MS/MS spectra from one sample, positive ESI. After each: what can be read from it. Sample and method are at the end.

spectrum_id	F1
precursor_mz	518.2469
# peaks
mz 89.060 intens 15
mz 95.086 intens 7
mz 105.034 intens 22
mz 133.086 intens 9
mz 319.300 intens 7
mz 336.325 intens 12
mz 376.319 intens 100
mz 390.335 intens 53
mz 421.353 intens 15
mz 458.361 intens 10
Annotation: Fragments with one fitting formula: 133.086 C6H13O3+, 95.086 C7H11+, 89.060 C4H9O2+. Eluted at 12.1 min.

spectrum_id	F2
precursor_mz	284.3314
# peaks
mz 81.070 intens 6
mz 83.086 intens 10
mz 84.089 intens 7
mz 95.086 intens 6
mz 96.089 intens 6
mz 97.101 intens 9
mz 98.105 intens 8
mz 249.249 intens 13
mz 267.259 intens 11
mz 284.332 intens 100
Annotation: Fragments with one fitting formula: 83.086 C6H11+, 81.070 C6H9+. Eluted at 11.2 min.

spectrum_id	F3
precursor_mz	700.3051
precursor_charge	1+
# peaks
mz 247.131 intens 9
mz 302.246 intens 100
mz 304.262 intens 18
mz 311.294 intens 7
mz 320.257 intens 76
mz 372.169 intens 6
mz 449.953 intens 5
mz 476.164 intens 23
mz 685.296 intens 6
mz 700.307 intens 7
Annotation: No annotation. Eluted at 11.9 min.

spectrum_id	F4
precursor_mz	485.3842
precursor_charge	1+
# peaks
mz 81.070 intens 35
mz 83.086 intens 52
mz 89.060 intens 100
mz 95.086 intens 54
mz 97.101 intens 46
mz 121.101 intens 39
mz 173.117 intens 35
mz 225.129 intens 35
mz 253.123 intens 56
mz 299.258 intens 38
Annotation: Fragments: 121.101 C9H13+, 97.101 C7H13+, 95.086 C7H11+, 83.086 C6H11+. Best ion formula, uncertain: C28H53O6+. Estimated probability 0.60. Eluted at 11.7 min.
Possible structures for C28H52O6 [M+H]+ (probability): CC(C)(C)C1CCC2OCCOCCOC3CC(C(C)(C)C)CCC3OCCOCCOC2C1 (19%) | CC(C)(C)C1CCC2OCCOCCOC3CCC(C(C)(C)C)CC3OCCOCCOC2C1 (4%) | not listed (77%)

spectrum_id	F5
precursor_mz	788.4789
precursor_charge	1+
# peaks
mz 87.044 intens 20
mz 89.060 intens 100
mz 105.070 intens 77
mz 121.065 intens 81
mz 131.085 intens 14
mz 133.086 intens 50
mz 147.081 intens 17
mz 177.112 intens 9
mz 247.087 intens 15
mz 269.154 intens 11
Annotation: Main product ions: 133.086 C6H13O3+, 121.065 C8H9O+, 105.070 C8H9+, 89.060 C4H9O2+. C40H70NO14+; most likely C40H66O14 as [M+NH4]+. No structure assigned. Estimated probability 0.80. Eluted at 9.7 min.

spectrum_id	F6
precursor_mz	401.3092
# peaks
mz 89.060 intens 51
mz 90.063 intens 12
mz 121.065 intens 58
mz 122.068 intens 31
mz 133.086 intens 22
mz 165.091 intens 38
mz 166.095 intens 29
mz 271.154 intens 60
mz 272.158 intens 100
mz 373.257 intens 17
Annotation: Ion formula C22H42NO5+; adduct and structure open. The selected precursor is its M+1 isotope peak. Estimated probability 0.94. Eluted at 10.5 min.

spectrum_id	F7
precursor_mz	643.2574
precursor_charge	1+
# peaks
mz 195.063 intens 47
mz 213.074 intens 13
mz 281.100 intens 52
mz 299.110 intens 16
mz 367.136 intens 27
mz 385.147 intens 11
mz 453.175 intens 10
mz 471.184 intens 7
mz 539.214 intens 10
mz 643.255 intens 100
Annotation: Ion formula C28H44NaO15+; adduct and structure open. Estimated probability 1.00. Eluted at 8.8 min.

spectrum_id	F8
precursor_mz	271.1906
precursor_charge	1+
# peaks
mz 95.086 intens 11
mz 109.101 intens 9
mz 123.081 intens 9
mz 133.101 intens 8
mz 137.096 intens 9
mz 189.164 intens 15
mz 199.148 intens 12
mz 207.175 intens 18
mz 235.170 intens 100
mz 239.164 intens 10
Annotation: Neutral losses: 2 H2O to 235.170, CH2O2 + H2O to 207.175. C15H27O4+; most likely C15H26O4 as [M+H]+. No structure assigned. Estimated probability 0.84. Eluted at 8.9 min.

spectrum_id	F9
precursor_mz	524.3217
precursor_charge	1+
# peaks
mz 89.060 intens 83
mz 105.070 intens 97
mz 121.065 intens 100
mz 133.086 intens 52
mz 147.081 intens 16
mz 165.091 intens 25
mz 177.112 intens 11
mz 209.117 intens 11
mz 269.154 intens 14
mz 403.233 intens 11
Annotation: Best ion formula, uncertain: C28H46NO8+. Estimated probability 0.57. Eluted at 9.7 min.

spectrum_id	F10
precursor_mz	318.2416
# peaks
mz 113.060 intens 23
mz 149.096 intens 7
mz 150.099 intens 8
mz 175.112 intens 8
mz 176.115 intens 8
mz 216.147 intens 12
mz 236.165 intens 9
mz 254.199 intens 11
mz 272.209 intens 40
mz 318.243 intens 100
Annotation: Best ion formula, uncertain: C18H33NNaO2+. Another ion of the same compound would help confirm this. Eluted at 10.3 min.

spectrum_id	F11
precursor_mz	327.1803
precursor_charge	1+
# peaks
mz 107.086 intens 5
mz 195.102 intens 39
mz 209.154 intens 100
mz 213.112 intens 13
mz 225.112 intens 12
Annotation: C17H27O6+; most likely C17H26O6 as [M+H]+. No structure assigned. Estimated probability 0.80. Eluted at 8.3 min.

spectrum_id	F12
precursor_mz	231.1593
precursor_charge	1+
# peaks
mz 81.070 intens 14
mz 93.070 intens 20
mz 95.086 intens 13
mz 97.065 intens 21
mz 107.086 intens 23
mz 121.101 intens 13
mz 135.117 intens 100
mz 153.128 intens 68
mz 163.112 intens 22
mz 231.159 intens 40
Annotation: Main product ions: 163.112 C11H15O+, 153.128 C10H17O+, 135.117 C10H15+, 107.086 C8H11+, 97.065 C6H9O+, 93.070 C7H9+. [M+H]+ of C12H22O4; a weak lead is 11-methoxy-11-oxoundecanoic acid, COC(=O)CCCCCCCCCC(=O)O or something close to it. Estimated probability 0.51. Eluted at 8.9 min.
Possible structures for C12H22O4 [M+H]+ (probability): 11-methoxy-11-oxoundecanoic acid, COC(=O)CCCCCCCCCC(=O)O (11%) | Dodecanedioic acid, O=C(O)CCCCCCCCCCC(=O)O (11%) | not listed (78%)

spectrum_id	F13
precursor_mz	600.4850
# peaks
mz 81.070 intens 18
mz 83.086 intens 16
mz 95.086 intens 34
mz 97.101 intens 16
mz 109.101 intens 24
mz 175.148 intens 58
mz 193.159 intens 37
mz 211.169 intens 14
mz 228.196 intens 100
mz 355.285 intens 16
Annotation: Fragments with one fitting formula: 109.101 C8H13+, 97.101 C7H13+, 95.086 C7H11+, 83.086 C6H11+, 81.070 C6H9+. Candidate ion formulas, none certain: C34H66NO7+ 0.88. Top candidate: [M+H]+ of C34H65NO7. Eluted at 11.5 min.

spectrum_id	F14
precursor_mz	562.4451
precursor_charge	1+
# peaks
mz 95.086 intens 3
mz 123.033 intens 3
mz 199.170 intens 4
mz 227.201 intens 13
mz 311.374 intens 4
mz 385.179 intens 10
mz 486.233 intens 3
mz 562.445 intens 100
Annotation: Best ion formula, uncertain: C32H61NNaO5+. Another ion of the same compound would help confirm this. Estimated probability 0.74. Eluted at 12.8 min.

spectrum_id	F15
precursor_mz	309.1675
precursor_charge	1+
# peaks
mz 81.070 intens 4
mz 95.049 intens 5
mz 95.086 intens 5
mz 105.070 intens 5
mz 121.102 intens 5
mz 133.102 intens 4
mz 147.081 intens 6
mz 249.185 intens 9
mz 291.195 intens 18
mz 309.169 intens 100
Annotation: C15H26NaO5+; most likely C15H26O5 as [M+Na]+. No structure assigned. Estimated probability 0.77. Eluted at 8.8 min.

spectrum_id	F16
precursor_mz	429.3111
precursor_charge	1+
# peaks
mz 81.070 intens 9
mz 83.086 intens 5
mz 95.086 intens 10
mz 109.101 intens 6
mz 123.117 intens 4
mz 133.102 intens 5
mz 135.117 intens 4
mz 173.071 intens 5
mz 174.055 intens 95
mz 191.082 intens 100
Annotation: Fragments with one fitting formula: 109.101 C8H13+, 95.086 C7H11+, 81.070 C6H9+. Candidate ion formulas, none certain: C26H41N2O3+ 0.76. Top candidate: [M+H]+ of C26H40N2O3. Eluted at 11.4 min.

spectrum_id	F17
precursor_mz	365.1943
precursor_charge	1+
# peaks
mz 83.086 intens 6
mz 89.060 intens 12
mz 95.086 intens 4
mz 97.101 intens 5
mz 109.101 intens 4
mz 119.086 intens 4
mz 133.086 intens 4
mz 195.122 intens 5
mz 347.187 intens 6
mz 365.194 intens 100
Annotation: Best ion formula, uncertain: C18H30NaO6+. This scan alone may not settle the call. Estimated probability 0.57. Eluted at 8.3 min.

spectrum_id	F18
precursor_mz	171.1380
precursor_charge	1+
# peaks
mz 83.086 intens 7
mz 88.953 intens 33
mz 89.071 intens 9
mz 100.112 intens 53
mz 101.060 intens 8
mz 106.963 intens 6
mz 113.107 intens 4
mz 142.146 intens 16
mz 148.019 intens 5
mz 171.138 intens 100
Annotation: C10H19O2+; most likely C10H18O2 as [M+H]+. No structure assigned. Some main peaks are unassigned, so the spectrum may be mixed. Eluted at 8.7 min.

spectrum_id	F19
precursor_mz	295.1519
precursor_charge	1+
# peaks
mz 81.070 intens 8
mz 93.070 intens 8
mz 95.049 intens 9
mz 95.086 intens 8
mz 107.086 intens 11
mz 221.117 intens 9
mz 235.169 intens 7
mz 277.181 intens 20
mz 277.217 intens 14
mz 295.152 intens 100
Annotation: Ion formula C14H24NaO5+; adduct and structure open. Another ion of the same compound would help confirm this. Estimated probability 0.94. Eluted at 8.0 min.

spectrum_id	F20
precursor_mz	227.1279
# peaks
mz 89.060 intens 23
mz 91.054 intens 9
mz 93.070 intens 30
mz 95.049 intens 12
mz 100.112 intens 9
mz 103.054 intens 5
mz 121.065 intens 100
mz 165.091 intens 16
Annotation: C12H19O4+; most likely C12H18O4 as [M+H]+. No structure assigned. Estimated probability 0.80. Eluted at 10.8 min.
Possible structures for C12H18O4 [M+H]+ (probability): 2-[2-(2-phenoxyethoxy)ethoxy]ethanol, OCCOCCOCCOc1ccccc1 (47%) | not listed (53%)

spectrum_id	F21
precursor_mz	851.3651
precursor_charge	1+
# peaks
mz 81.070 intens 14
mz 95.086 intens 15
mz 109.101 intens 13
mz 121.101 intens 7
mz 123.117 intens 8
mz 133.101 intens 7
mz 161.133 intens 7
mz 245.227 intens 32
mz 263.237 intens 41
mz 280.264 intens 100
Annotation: Fragments with one fitting formula: 161.133 C12H17+, 133.101 C10H13+, 123.117 C9H15+, 121.101 C9H13+, 109.101 C8H13+, 95.086 C7H11+, 81.070 C6H9+. Eluted at 10.7 min.

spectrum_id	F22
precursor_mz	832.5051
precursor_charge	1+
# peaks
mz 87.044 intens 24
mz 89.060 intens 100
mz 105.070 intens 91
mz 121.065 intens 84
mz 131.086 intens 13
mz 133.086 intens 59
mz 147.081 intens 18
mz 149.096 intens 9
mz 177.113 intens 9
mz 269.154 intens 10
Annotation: Main product ions: 133.086 C6H13O3+, 121.065 C8H9O+, 105.070 C8H9+, 89.060 C4H9O2+. C42H74NO15+; most likely C42H70O15 as [M+NH4]+. No structure assigned. Estimated probability 0.83. Eluted at 9.7 min.

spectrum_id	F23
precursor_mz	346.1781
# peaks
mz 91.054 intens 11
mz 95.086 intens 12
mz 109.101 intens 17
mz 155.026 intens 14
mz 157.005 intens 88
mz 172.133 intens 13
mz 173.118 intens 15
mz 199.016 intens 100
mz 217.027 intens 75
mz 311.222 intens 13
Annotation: Fragments with one fitting formula: 173.118 C9H17O3+, 172.133 C9H18NO2+, 109.101 C8H13+, 95.086 C7H11+, 91.054 C7H7+. Eluted at 9.7 min.

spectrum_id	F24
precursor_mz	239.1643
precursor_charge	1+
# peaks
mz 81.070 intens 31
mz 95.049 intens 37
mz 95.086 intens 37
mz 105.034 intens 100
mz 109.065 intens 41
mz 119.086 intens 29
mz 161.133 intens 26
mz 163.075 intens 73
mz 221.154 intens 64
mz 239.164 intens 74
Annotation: Neutral losses: H2O to 221.154. Ion formula C14H23O3+; adduct and structure open. This scan alone may not settle the call. Estimated probability 0.98. Eluted at 9.5 min.

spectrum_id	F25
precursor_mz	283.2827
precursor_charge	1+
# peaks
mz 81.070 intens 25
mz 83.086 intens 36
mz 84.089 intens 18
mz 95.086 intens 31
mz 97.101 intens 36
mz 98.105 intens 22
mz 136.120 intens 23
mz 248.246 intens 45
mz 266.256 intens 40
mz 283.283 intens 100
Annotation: Neutral losses: NH3 to 266.256, H2O + NH3 to 248.246. Ion formula C18H36NO+; adduct and structure open. The selected precursor is its M+1 isotope peak. Estimated probability 0.98. Eluted at 11.3 min.

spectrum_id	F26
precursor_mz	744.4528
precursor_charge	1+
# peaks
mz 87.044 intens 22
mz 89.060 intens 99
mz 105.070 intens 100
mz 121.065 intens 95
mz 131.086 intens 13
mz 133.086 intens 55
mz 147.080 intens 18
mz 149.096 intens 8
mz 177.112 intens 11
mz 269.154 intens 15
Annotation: C38H66NO13+; most likely C38H62O13 as [M+NH4]+. No structure assigned. Estimated probability 0.89. Eluted at 9.7 min.

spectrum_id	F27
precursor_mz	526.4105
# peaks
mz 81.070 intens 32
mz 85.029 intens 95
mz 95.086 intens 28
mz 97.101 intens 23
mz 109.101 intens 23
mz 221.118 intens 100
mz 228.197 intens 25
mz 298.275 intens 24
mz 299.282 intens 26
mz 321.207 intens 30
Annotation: Best ion formula, uncertain: C30H56NO6+. This scan alone may not settle the call. Estimated probability 0.77. Eluted at 11.5 min.

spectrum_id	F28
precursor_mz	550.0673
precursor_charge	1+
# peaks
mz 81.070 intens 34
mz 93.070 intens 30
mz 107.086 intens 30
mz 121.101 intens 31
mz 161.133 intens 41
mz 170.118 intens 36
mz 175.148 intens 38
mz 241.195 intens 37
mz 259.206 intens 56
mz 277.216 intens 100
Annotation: Fragments with one fitting formula: 170.118 C9H16NO2+, 161.133 C12H17+, 121.101 C9H13+, 107.086 C8H11+, 93.070 C7H9+, 81.070 C6H9+. Eluted at 10.9 min.

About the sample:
Source given for the study: environmental samples
Acquired on: Q Exactive
Study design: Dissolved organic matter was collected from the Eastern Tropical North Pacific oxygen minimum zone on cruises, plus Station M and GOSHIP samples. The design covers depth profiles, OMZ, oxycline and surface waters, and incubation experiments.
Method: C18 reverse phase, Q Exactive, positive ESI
Extract: solid phase extraction (PPL), methanol
Material: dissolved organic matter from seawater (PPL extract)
Title: Lab ETNP 2017 and 2018
Tags: DOM, marine metabolomes
